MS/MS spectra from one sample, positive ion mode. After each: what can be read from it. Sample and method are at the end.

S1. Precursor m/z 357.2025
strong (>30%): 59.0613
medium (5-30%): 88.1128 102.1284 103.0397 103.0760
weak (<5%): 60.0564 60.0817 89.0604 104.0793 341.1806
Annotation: Tentative composition C17H29N2O6+. This ion alone may not settle the call. Estimated probability 0.57. RT = 109 s.
Peak assignments: m/z 59.0613 C2H7N2+; m/z 88.1128 C5H14N+; m/z 102.1284 C6H16N+; m/z 103.0397 C4H7O3+; m/z 103.0760 C5H11O2+

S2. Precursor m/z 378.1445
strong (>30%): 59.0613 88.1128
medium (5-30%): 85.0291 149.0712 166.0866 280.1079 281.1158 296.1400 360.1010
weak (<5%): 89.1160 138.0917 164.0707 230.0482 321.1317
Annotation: Ranked ion formulas (unconfirmed): C21H20N3O4+ (86% of fragment height). Top candidate: [M+H]+ of C21H19N3O4. Assuming C21H20N3O4+: assigned ions: 296.1400 C17H18N3O2+, 280.1079 C16H14N3O2+, 166.0866 C9H12NO2+, 149.0712 C8H9N2O+, 138.0917 C8H12NO+, 85.0291 C4H5O2+, 59.0613 C2H7N2+. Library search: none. RT = 109 s

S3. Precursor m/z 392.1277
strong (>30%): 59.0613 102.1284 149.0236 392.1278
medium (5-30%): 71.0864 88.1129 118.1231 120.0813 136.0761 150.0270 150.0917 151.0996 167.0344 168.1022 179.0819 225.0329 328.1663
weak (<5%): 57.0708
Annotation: Ranked ion formulas (unconfirmed): C18H22N3O5S+ (100% of fragment height). Top candidate: [M+H]+ of C18H21N3O5S. Assuming C18H22N3O5S+: fragment formulas: 328.1663 C18H22N3O3+, 225.0329 C9H9N2O3S+, 179.0819 C9H11N2O2+, 168.1022 C9H14NO2+, 167.0344 C8H7O4+, 150.0917 C9H12NO+, 149.0236 C8H5O3+, 136.0761 C8H10NO+, 120.0813 C8H10N+, 118.1231 C6H16NO+, 102.1284 C6H16N+, 88.1129 C5H14N+, 71.0864 C5H11+, 59.0613 C2H7N2+, 57.0708 C4H9+. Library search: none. RT = 110 s

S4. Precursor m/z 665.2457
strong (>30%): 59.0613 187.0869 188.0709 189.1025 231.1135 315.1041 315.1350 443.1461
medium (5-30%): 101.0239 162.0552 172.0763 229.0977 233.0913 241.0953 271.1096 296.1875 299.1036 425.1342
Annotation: Low-mass fragments fit 101.0239 C4H5O3+, 59.0613 C2H7N2+. No formula scored well. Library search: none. RT = 110 s

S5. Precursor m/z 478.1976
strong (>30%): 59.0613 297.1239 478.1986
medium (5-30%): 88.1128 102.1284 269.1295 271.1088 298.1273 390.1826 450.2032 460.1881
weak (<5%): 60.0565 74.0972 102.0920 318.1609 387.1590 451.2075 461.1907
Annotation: Tentative composition C26H28N3O6+. This scan alone may not settle the call. Estimated probability 0.67. RT = 110 s.
Peak assignments: m/z 59.0613 C2H7N2+; m/z 88.1128 C5H14N+; m/z 102.0920 C5H12NO+; m/z 102.1284 C6H16N+; m/z 269.1295 C16H17N2O2+; m/z 271.1088 C15H15N2O3+; m/z 297.1239 C17H17N2O3+ loss of C9H11NO3; m/z 390.1826 C23H24N3O3+ loss of C3H4O3; m/z 450.2032 C25H28N3O5+ loss of CO; m/z 460.1881 C26H26N3O5+ loss of H2O; m/z 478.1986 precursor

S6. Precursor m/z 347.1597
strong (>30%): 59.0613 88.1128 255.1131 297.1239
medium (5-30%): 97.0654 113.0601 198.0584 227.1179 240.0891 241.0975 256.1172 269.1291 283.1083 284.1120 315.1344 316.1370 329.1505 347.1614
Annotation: Likely formula C18H22N2O5 ([M+H]+, ion C18H23N2O5+). This scan alone may not settle the call. Estimated probability 0.89. RT = 110 s.
Peak assignments: m/z 59.0613 C2H7N2+; m/z 88.1128 C5H14N+; m/z 97.0654 C6H9O+; m/z 113.0601 C6H9O2+; m/z 227.1179 C14H15N2O+ loss of C4H8O4; m/z 240.0891 C11H14NO5+ loss of C7H9N; m/z 241.0975 C14H13N2O2+ loss of C4H10O3; m/z 255.1131 C15H15N2O2+ loss of C3H8O3; m/z 269.1291 C16H17N2O2+ loss of C2H6O3; m/z 283.1083 C16H15N2O3+ loss of C2H8O2; m/z 297.1239 C17H17N2O3+ loss of CH6O2; m/z 315.1344 C17H19N2O4+ loss of CH4O; m/z 329.1505 C18H21N2O4+ loss of H2O; m/z 347.1614 precursor

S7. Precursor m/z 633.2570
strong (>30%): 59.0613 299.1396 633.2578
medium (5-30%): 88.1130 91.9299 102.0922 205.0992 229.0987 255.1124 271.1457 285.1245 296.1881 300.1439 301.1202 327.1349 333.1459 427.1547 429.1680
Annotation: Tentative composition C33H37N4O9+. Estimated probability 0.70. RT = 111 s.
Peak assignments: m/z 59.0613 C2H7N2+; m/z 88.1130 C5H14N+; m/z 102.0922 C5H12NO+; m/z 205.0992 C11H13N2O2+; m/z 229.0987 C13H13N2O2+; m/z 271.1457 C16H19N2O2+; m/z 285.1245 C16H17N2O3+; m/z 296.1881 C16H26NO4+; m/z 299.1396 C17H19N2O3+; m/z 301.1202 C16H17N2O4+; m/z 327.1349 C18H19N2O4+; m/z 333.1459 C17H21N2O5+; m/z 429.1680 C22H25N2O7+; m/z 633.2578 precursor

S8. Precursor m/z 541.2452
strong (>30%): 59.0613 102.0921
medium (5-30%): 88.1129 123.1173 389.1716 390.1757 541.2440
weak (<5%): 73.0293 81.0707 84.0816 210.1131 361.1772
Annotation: Low-mass fragments fit 123.1173 C9H15+, 88.1129 C5H14N+, 59.0613 C2H7N2+. No formula scored well. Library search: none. RT = 111 s

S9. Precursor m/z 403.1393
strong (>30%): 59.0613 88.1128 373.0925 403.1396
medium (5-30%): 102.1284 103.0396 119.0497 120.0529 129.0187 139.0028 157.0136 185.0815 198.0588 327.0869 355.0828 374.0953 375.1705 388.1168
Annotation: Composition C21H23O8+; not identified further. Likely class: Flavonoids. Estimated probability 0.94. RT = 112 s.
Peak assignments: m/z 103.0396 C4H7O3+; m/z 119.0497 C8H7O+; m/z 129.0187 C5H5O4+; m/z 157.0136 C6H5O5+; m/z 185.0815 C9H13O4+; m/z 327.0869 C18H15O6+ loss of C3H8O2; m/z 355.0828 C19H15O7+ loss of C2H8O; m/z 373.0925 C19H17O8+ loss of C2H6; m/z 388.1168 C20H20O8+•; m/z 403.1396 precursor

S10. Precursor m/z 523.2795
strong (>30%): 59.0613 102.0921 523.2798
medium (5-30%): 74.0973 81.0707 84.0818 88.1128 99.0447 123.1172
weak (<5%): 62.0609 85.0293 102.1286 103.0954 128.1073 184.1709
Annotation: Low-mass fragments fit 123.1172 C9H15+, 88.1128 C5H14N+, 84.0818 C5H10N+, 81.0707 C6H9+, 74.0973 C4H12N+, 59.0613 C2H7N2+. No formula scored well. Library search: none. RT = 112 s

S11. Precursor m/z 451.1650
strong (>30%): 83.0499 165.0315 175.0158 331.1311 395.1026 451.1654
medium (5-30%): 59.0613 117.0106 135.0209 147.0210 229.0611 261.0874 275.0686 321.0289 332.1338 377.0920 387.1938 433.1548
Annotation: Tentative composition C19H33O8P2+. Estimated probability 0.61. RT = 112 s.
Peak assignments: m/z 83.0499 C5H7O+; m/z 135.0209 C4H8O3P+; m/z 147.0210 C5H8O3P+; m/z 165.0315 C5H10O4P+; m/z 175.0158 C6H8O4P+; m/z 321.0289 C11H15O7P2+ loss of C8H18O; m/z 377.0920 C15H23O7P2+ loss of C4H10O; m/z 395.1026 C15H25O8P2+ loss of C4H8; m/z 433.1548 C19H31O7P2+ loss of H2O; m/z 451.1654 precursor

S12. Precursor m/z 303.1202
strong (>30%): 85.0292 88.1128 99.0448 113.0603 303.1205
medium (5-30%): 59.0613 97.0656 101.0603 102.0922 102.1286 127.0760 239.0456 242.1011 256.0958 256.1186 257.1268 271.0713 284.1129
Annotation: Low-mass fragments fit 102.1286 C6H16N+, 88.1128 C5H14N+, 85.0292 C4H5O2+, 59.0613 C2H7N2+. Ranked ion formulas (unconfirmed): C12H19N2O7+ (90% of fragment height); C13H23N2O2S2+ (90% of fragment height). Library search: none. RT = 112 s

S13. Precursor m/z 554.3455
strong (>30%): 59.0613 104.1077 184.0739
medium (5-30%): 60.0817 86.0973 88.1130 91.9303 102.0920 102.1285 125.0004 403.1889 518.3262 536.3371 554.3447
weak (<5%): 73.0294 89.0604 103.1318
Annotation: A weak lead: PC 18:0;O, C26H52NO9P, [M+H]+. Estimated probability 0.53. RT = 113 s.
Peak assignments: m/z 60.0817 C3H10N+; m/z 73.0294 C3H5O2+; m/z 86.0973 C5H12N+; m/z 88.1130 C5H14N+; m/z 102.0920 C5H12NO+; m/z 102.1285 C6H16N+; m/z 104.1077 C5H14NO+; m/z 125.0004 C2H6O4P+; m/z 518.3262 C26H49NO7P+ loss of 2 H2O; m/z 536.3371 C26H51NO8P+ loss of H2O; m/z 554.3447 precursor

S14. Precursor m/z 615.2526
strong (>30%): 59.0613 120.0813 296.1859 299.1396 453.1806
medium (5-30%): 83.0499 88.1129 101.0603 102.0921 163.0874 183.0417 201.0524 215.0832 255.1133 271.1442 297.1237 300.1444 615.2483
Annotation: Low-mass fragments fit 120.0813 C8H10N+, 88.1129 C5H14N+, 59.0613 C2H7N2+. No formula scored well. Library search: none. RT = 113 s

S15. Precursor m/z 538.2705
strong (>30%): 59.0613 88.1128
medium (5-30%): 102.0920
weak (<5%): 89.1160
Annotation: Low-mass fragments fit 88.1128 C5H14N+, 59.0613 C2H7N2+. No formula scored well. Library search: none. RT = 113 s

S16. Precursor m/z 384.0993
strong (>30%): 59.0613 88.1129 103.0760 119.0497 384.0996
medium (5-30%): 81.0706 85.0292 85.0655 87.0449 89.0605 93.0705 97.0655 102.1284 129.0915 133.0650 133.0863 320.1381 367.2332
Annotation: Tentatively Omeprazole sulfone, COc1ccc2nc(S(=O)(=O)Cc3ncc(C)c(OC)c3C)[nH]c2c1 (C17H19N3O4S, [M+Na]+). This ion alone may not settle the call. Estimated probability 0.63. RT = 113 s.
Peak assignments: m/z 59.0613 C2H7N2+; m/z 81.0706 C6H9+; m/z 85.0292 C4H5O2+; m/z 85.0655 C5H9O+; m/z 87.0449 C4H7O2+; m/z 88.1129 C5H14N+; m/z 93.0705 C7H9+; m/z 97.0655 C6H9O+; m/z 103.0760 C5H11O2+; m/z 119.0497 C8H7O+; m/z 129.0915 C7H13O2+; m/z 133.0650 C9H9O+; m/z 320.1381 C17H19N3NaO2+ loss of O2S; m/z 384.0996 precursor

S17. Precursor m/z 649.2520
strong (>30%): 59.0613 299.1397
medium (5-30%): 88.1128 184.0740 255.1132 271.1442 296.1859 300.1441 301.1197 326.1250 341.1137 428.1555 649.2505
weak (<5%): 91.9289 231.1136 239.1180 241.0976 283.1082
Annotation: Tentative composition C33H37N4O10+. This ion alone may not settle the call. Estimated probability 0.79. RT = 114 s.
Peak assignments: m/z 59.0613 C2H7N2+; m/z 88.1128 C5H14N+; m/z 231.1136 C13H15N2O2+; m/z 239.1180 C15H15N2O+; m/z 241.0976 C14H13N2O2+; m/z 255.1132 C15H15N2O2+; m/z 271.1442 C16H19N2O2+; m/z 283.1082 C16H15N2O3+; m/z 299.1397 C17H19N2O3+; m/z 301.1197 C16H17N2O4+; m/z 326.1250 C15H20NO7+; m/z 428.1555 C19H26NO10+; m/z 649.2505 precursor

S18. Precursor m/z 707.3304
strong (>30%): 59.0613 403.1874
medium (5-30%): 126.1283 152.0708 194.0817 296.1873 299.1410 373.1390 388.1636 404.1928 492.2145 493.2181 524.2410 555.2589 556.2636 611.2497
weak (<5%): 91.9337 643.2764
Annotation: Low-mass fragments fit 126.1283 C8H16N+, 59.0613 C2H7N2+. No formula scored well. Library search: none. RT = 114 s

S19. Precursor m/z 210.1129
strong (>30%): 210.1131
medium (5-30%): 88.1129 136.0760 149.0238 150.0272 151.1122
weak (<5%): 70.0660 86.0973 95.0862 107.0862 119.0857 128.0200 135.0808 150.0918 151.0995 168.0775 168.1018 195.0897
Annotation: Tentative composition C11H16NO3+. Estimated probability 0.54. RT = 114 s.
Peak assignments: m/z 70.0660 C4H8N+ loss of C7H8O3; m/z 86.0973 C5H12N+ loss of C6H4O3; m/z 95.0862 C7H11+ loss of C4H5NO3; m/z 107.0862 C8H11+ loss of C3H5NO3; m/z 119.0857 C9H11+ loss of C2H5NO3; m/z 135.0808 C9H11O+ loss of C2H5NO2; m/z 136.0760 C8H10NO+ loss of C3H6O2; m/z 150.0918 C9H12NO+ loss of C2H4O2; m/z 151.0995 C9H13NO+•; m/z 151.1122 C10H15O+ loss of CHNO2; m/z 168.1018 C9H14NO2+ loss of C2H2O; m/z 195.0897 C10H13NO3+•; m/z 210.1131 precursor

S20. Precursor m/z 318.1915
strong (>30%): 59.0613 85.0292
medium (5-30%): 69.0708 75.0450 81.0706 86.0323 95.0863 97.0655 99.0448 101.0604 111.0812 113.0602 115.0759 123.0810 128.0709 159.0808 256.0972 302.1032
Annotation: Likely formula C15H24O6 ([M+NH4]+, ion C15H28NO6+). This scan alone may not settle the call. Estimated probability 0.78. RT = 114 s.
Ranked candidates for C15H24O6 [M+NH4]+: 2-[2-(2-prop-2-enoyloxypropoxy)propoxy]propyl prop-2-enoate, C=CC(=O)OCC(C)OCC(C)OCC(C)OC(=O)C=C: 29%; C=CC(=O)OCC(C)OCC(C)OC(C)COC(=O)C=C: 10%; C=CC(=O)OC(C)COCC(C)OCC(C)OC(=O)C=C: 6%; none of these: 55%
Peak assignments: m/z 69.0708 C5H9+; m/z 75.0450 C3H7O2+; m/z 81.0706 C6H9+; m/z 85.0292 C4H5O2+; m/z 95.0863 C7H11+; m/z 97.0655 C6H9O+; m/z 99.0448 C5H7O2+; m/z 101.0604 C5H9O2+; m/z 111.0812 C7H11O+; m/z 113.0602 C6H9O2+; m/z 115.0759 C6H11O2+; m/z 123.0810 C8H11O+ loss of C7H17NO5; m/z 159.0808 C11H11O+ loss of C4H17NO5

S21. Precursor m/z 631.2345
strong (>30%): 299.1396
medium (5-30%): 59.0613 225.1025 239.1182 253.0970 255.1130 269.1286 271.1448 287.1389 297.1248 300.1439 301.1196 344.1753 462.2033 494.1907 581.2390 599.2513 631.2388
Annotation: Likely formula C33H34N4O9 ([M+H]+, ion C33H35N4O9+). Likely class: Tetrapyrroles and derivatives. Estimated probability 0.77. RT = 115 s.
Peak assignments: m/z 59.0613 C2H7N2+; m/z 225.1025 C14H13N2O+; m/z 239.1182 C15H15N2O+; m/z 253.0970 C15H13N2O2+; m/z 255.1130 C15H15N2O2+; m/z 269.1286 C16H17N2O2+; m/z 271.1448 C16H19N2O2+; m/z 297.1248 C17H17N2O3+; m/z 299.1396 C17H19N2O3+; m/z 301.1196 C16H17N2O4+; m/z 462.2033 C26H28N3O5+ loss of C7H7NO4; m/z 631.2388 precursor

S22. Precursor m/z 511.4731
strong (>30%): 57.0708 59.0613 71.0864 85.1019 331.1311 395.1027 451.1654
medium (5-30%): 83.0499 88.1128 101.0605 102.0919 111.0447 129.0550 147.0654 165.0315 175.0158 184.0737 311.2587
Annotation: Tentative composition C32H63O4+. Some main peaks are unassigned, so the spectrum may be mixed. RT = 115 s

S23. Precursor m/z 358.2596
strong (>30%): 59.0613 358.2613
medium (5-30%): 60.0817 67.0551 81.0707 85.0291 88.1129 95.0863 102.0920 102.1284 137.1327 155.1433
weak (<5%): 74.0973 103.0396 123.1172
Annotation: Tentative composition C19H36NO5+. This spectrum alone may not be enough to confirm it. RT = 115 s

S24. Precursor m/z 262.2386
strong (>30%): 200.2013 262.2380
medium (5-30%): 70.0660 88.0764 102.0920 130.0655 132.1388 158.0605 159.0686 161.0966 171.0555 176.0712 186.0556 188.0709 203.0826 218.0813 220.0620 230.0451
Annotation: Tentative composition C14H32NO3+. This scan alone may not settle the call. RT = 116 s

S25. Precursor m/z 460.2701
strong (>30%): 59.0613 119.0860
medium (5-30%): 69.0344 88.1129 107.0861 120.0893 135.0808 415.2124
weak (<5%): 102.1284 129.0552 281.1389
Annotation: Precursor loses C2H7N to 415.2124. Low-mass fragments fit 119.0860 C9H11+, 107.0861 C8H11+, 88.1129 C5H14N+, 59.0613 C2H7N2+. No formula scored well. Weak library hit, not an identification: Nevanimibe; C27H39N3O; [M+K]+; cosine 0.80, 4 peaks. RT = 117 s

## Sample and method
Sample origin: Homo sapiens
MS platform: Q-Exactive
Preparation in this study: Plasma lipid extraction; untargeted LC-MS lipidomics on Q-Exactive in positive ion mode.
Clinical group: early-stage lung cancer
Method: positive mode LC-MS, Q-Exactive
Material: plasma
Study: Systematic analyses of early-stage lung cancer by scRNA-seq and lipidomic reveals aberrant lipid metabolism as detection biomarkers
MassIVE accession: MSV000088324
